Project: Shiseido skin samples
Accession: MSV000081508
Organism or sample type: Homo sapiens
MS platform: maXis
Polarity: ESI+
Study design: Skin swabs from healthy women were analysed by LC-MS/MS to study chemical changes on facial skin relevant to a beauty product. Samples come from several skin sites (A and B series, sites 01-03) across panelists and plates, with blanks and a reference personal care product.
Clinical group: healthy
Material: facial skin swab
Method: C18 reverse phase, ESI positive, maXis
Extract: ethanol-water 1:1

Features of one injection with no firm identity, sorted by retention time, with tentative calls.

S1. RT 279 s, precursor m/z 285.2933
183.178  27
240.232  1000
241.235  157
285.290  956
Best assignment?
Ion formula probably C17H37N2O+. This scan alone may not settle the call. Confidence 0.70.
Chance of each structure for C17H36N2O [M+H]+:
- N-[3-(Dimethylamino)propyl]dodecanamide, CCCCCCCCCCCC(=O)NCCCN(C)C: 0.08
- N-[2-(dimethylamino)ethyl]tridecanamide, CCCCCCCCCCCCC(=O)NCCN(C)C: 0.03
- none of these: 0.89

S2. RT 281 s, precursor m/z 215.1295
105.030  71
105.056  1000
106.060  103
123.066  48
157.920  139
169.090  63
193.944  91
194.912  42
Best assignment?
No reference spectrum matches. Formula candidates: C11H19O4+ (40% of fragment height); C12H15N4+ (48% of fragment height).

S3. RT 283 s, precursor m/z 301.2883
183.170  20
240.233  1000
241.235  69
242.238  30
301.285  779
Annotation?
[M+H]+ of C17H36N2O2; probably lauramidopropyl dimethylamine oxide, CCCCCCCCCCCC(=O)NCCC[N+](C)(C)[O-] or a near isomer. Class: Fatty Acyls. Confidence 0.75.
Chance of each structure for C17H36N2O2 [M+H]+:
- lauramidopropyl dimethylamine oxide, CCCCCCCCCCCC(=O)NCCC[N+](C)(C)[O-]: 0.75
- none of these: 0.25
